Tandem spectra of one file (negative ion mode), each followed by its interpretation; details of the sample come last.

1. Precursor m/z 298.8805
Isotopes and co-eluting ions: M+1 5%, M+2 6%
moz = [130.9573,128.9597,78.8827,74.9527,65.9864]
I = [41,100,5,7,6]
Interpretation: Likely inorganic or metal-containing ion. RT 412 s. Energy setting: 57.

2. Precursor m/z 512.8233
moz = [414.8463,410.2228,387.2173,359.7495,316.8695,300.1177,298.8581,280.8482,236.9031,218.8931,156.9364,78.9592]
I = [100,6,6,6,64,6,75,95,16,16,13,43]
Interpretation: Likely inorganic or metal-containing ion. RT 556 s. Energy setting: 57.

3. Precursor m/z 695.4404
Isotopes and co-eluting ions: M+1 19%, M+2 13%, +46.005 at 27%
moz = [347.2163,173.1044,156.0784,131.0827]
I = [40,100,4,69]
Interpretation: Unassigned. RT 567 s. Energy setting: 57.

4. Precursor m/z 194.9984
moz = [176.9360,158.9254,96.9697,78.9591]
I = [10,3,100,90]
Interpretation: Likely inorganic or metal-containing ion. The spectrum may be mixed. RT 554 s. Energy setting: 57.

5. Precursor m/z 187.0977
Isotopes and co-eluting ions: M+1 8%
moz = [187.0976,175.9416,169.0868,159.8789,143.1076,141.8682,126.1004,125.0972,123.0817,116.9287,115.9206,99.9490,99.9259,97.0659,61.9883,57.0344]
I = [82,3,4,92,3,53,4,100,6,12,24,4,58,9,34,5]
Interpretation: Best ion formula, uncertain: C9H15O4-. Some main peaks are unassigned, so the spectrum may be mixed. RT 85 s. Energy setting: 57.

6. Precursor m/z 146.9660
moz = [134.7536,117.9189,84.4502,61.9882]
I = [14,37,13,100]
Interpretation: Likely inorganic or metal-containing ion. The spectrum may be mixed. RT 456 s. Energy setting: 57.

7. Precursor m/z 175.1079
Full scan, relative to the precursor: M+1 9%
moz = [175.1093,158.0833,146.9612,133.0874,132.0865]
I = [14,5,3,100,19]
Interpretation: Best ion formula, uncertain: C7H15N2O3-. RT 568 s. Energy setting: 57.
Annotated peaks: 175.1093: C7H15N2O3- precursor | 158.0833: C7H12NO3- (NH3 lost) | 133.0874: C6H13O3- (CH2N2 lost)

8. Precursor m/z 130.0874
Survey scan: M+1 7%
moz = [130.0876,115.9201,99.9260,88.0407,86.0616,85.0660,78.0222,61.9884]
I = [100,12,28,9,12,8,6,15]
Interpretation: Ion formula C6H12NO2-; adduct and structure open. RT 115 s. Energy setting: 57.

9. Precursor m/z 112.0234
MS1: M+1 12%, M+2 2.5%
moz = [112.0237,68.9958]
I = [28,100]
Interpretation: Ion formula C4H3N2O2-; adduct and structure open. What was isolated is the M+1 isotope of that ion. RT 140 s. Energy setting: 57.

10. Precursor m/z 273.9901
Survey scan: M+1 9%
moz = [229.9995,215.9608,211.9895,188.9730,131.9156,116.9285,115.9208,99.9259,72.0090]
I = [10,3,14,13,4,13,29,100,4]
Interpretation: Likely inorganic or metal-containing ion. RT 516 s. Energy setting: 57.

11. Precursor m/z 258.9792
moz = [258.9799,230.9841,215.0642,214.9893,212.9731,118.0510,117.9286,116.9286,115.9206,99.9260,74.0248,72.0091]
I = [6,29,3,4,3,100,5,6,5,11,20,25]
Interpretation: No annotation. The spectrum may be mixed. RT 496 s. Energy setting: 57.

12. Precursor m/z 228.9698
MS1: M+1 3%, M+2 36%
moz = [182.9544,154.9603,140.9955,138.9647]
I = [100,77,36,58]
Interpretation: Likely inorganic or metal-containing ion. RT 721 s. Energy setting: 57.

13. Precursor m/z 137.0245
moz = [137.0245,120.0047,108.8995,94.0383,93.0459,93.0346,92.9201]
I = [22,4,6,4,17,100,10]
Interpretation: Ion formula C7H5O3-; adduct and structure open. A better scan would help confirm this. The spectrum may be mixed. RT 89 s. Energy setting: 57.
Annotated peaks: 137.0245: C7H5O3- precursor | 93.0346: C6H5O- (CO2 lost)

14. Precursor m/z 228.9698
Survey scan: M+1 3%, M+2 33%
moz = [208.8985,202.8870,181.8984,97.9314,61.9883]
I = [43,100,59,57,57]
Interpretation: Likely inorganic or metal-containing ion. RT 198 s. Energy setting: 57.

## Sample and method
Study organism: Eggerthella lenta
MS platform: Thermo Q Exactive HF hybrid Orbitrap
Sample: arg group: R; material: Bacterial culture supernatant; sample: R_c_TP4i_2; time: 56; strain: c; chromatography: HILIC; ACQUITY UPLC BEH Amide (150 x 2.1mm,1.7um)
Data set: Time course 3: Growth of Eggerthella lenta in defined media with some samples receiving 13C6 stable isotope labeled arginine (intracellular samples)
